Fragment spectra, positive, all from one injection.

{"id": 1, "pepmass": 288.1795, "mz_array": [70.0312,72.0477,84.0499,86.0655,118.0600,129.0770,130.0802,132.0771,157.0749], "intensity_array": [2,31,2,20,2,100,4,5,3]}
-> Probably not a sample metabolite as such: magnesium adduct ion, MgC13H28O5+. tR 2.4 min.

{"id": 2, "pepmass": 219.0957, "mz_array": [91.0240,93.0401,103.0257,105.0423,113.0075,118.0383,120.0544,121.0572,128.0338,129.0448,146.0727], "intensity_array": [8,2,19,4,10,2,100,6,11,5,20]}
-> Low-mass fragments fit 129.0448 C8H5N2+, 128.0338 C5H6NO3+. tR 2.5 min.

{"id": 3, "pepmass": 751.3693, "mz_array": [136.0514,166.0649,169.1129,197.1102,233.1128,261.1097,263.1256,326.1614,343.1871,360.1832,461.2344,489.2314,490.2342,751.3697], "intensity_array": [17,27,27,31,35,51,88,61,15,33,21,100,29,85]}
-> Best ion formula, uncertain: C38H51N6O10+. The call may need more than this one scan. tR 3.1 min.
Peak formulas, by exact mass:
- 751.3697 precursor
- 489.2314 C19H33N6O9+
- 461.2344 C18H33N6O8+
- 360.1832 C23H24N2O2+•
- 326.1614 C17H20N5O2+
- 263.1256 C11H15N6O2+
- 261.1097 C11H13N6O2+
- 233.1128 C9H17N2O5+
- 166.0649 C12H8N+
- 136.0514 C6H6N3O+
Ranked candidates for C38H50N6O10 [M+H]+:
- CC(C)C(NC(=O)C1CCCN1C(=O)C(N)Cc1ccc(O)cc1)C(=O)NC(CCC(=O)O)C(=O)N1CCCC1C(=O)NC(Cc1ccccc1)C(=O)O 0.35
- other 0.65

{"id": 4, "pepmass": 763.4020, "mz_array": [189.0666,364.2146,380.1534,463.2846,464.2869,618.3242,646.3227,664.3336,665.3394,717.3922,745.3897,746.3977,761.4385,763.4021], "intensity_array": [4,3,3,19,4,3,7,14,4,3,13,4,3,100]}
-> Neutral losses: H2O to 745.3897. tR 4.0 min.

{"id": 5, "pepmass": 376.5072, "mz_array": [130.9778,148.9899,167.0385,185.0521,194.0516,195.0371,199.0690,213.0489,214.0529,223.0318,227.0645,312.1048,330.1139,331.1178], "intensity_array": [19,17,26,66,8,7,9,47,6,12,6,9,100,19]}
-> Reads as inorganic or metal-containing ion. A better scan would help confirm this. tR 4.1 min.

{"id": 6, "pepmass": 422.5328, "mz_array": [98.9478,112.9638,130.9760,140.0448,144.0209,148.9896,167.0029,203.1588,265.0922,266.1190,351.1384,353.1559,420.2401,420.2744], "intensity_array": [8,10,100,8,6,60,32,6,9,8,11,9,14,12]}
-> Reads as inorganic or metal-containing ion. A better scan would help confirm this. tR 4.2 min.

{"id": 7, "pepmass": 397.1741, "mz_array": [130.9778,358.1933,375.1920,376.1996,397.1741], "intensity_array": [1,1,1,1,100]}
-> Best ion formula, uncertain: C20H26N2NaO5+. A better scan would help confirm this. tR 4.6 min.

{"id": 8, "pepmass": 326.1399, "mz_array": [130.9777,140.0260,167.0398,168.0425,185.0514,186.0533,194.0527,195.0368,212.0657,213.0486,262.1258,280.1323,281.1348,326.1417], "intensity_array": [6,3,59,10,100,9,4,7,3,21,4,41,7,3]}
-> Ion C19H20NO4+, likely [M+H]+ of C19H19NO4; structure open. Some main peaks are unassigned, so the spectrum may be mixed. tR 4.7 min.

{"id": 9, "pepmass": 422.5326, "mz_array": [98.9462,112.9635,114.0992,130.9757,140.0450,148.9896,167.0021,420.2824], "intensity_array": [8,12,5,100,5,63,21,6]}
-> Reads as inorganic or metal-containing ion. tR 4.9 min.

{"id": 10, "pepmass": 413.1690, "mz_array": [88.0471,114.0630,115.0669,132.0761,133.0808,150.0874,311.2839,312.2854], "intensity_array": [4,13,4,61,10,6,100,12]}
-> Best ion formula, uncertain: C20H26N2NaO6+. Another ion of the same compound would help confirm this. Some main peaks are unassigned, so the spectrum may be mixed. tR 5.6 min.

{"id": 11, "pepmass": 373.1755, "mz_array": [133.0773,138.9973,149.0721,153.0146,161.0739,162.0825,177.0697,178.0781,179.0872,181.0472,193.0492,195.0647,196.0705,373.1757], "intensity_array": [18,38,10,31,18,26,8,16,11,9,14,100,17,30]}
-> Best ion formula, uncertain: C20H25N2O5+. Another ion of the same compound would help confirm this. tR 5.7 min.

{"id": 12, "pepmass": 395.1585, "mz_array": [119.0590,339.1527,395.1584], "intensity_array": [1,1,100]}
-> Best ion formula, uncertain: C20H24N2NaO5+. A better scan would help confirm this. tR 5.7 min.
Peak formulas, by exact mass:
- 395.1584 precursor
- 119.0590 C5H8N2Na+

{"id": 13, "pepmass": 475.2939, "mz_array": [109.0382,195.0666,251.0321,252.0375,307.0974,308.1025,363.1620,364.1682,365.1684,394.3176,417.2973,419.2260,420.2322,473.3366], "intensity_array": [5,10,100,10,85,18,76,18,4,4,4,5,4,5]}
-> Best ion formula, uncertain: C26H35N8O+. Another ion of the same compound would help confirm this. Some main peaks are unassigned, so the spectrum may be mixed. tR 5.7 min.

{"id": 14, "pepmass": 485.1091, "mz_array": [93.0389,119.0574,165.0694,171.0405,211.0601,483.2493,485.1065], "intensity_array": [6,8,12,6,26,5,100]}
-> Reads as siloxane background ion. A better scan would help confirm this. tR 5.8 min.

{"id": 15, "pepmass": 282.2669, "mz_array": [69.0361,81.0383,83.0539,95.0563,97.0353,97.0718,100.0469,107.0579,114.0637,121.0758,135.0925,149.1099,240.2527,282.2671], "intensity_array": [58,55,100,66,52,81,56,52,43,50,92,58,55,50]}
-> Not annotated. tR 6.0 min.

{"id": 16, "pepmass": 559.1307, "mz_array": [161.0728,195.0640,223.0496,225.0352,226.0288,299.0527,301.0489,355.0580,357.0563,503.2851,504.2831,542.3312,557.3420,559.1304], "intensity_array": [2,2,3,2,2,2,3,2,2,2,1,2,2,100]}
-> Best ion formula, uncertain: C26H25ClN6NaO3S+. A better scan would help confirm this. tR 6.2 min.
Peak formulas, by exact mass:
- 559.1304 precursor
- 299.0527 C20H11OS+
- 161.0728 C8H14ClO+
Ranked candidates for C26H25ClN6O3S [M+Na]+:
- N#CCCN(C1CCCC1)S(=O)(=O)c1ccc(Nc2ncc3c(n2)-c2ccc(Cl)cc2NC(=O)C3)cc1 0.08
- [C-]#[N+]CCN(C1CCCC1)S(=O)(=O)c1ccc(Nc2ncc3c(n2)-c2ccc(Cl)cc2NC(=O)C3)cc1 0.03
- other 0.89

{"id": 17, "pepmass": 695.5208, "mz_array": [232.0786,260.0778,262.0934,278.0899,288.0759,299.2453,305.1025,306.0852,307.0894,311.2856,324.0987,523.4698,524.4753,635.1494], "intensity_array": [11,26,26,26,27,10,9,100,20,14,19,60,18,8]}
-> Best ion formula, uncertain: C37H76O9P+. A better scan would help confirm this. tR 6.6 min.

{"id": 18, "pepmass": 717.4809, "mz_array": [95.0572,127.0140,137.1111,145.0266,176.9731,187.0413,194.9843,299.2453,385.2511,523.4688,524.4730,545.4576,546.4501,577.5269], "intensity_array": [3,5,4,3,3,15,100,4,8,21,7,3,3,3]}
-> Formula candidates: C35H71N2NaO9P+ 0.09. tR 6.6 min.

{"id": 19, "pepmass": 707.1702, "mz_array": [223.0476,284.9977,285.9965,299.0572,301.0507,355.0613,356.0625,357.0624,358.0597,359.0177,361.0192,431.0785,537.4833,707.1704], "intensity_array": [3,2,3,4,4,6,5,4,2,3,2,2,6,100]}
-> No confident match or formula. tR 6.9 min.

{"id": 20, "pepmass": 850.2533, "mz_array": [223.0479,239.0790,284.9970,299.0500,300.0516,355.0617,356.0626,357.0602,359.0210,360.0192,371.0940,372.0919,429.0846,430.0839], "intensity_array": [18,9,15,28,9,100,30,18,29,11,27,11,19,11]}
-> Best ion formula, uncertain: C42H44NO18+. Another ion of the same compound would help confirm this. tR 7.6 min.
Peak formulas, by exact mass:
- 429.0846 C24H15NO7+•
- 372.0919 C15H18NO10+
- 360.0192 C12H10NO12+
- 357.0602 C18H13O8+
- 284.9970 C6H7NO12+•
- 223.0479 C10H9NO5+•

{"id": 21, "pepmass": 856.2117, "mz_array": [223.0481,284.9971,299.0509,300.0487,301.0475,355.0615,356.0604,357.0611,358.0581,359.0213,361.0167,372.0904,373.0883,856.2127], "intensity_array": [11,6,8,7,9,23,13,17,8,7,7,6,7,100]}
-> Best ion formula, uncertain: C42H40NaO18+. The selected precursor is its M+1 isotope peak. tR 7.6 min.

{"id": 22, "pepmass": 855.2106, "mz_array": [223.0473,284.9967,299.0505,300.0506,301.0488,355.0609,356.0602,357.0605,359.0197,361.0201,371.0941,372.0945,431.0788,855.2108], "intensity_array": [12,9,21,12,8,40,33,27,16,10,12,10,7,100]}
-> Best ion formula, uncertain: C42H40NaO18+. A better scan would help confirm this. tR 7.6 min.
Peak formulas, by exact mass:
- 855.2108 precursor
- 431.0788 C15H20NaO13+
- 371.0941 C14H20NaO10+
- 361.0201 C16H9O10+
- 357.0605 C18H13O8+

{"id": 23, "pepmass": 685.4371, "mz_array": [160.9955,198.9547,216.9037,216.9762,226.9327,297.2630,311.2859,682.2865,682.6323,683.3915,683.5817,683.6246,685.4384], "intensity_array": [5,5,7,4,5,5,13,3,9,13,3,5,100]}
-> Best ion formula, uncertain: C42H63NaO4P+. Another ion of the same compound would help confirm this. tR 7.7 min.

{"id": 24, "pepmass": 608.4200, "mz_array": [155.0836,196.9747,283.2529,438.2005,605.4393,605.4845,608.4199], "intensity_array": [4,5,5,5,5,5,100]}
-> Best ion formula, uncertain: C31H64NO6P2+. A better scan would help confirm this. tR 7.9 min.

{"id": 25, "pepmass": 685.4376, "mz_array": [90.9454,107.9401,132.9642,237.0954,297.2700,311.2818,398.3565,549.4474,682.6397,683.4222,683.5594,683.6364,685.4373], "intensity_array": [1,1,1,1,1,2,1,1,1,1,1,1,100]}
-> Composition C42H63NaO4P+; not identified further. Another ion of the same compound would help confirm this. tR 8.2 min.

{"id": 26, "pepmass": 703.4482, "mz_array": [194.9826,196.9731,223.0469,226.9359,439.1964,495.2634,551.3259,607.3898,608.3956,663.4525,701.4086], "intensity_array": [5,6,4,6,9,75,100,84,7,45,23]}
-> Best ion formula, uncertain: C42H65NaO5P+. tR 8.4 min.
Peak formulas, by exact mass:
- 551.3259 C32H49NaO4P+
- 495.2634 C28H41NaO4P+
- 194.9826 C6H5NaO4P+

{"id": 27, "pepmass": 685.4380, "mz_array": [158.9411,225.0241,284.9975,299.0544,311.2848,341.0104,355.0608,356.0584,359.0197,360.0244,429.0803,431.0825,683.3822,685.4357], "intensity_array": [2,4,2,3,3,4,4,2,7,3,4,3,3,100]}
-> Best ion formula, uncertain: C42H63NaO4P+. Another ion of the same compound would help confirm this. tR 8.9 min.

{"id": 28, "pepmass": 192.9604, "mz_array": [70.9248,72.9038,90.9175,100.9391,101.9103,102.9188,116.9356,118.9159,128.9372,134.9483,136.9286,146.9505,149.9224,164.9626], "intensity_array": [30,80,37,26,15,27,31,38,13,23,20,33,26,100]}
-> Reads as inorganic or metal-containing ion. tR 9.5 min.

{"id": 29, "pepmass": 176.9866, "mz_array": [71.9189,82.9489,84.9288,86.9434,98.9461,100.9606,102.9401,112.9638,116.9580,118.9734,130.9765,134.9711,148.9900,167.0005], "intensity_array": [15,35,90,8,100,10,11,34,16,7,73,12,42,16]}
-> Reads as inorganic or metal-containing ion. tR 9.6 min.

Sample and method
Organism: Micrococcus sp.
Mass spectrometer: impact HD
Study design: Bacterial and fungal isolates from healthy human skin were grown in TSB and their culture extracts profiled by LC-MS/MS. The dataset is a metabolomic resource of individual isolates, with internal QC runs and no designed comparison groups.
Material: culture extract of skin isolate
Medium: TSB
Extract: SPE HLB, 100% MeOH elution
Setting: human skin isolate
Project: Human Skin Microbiome Isolates
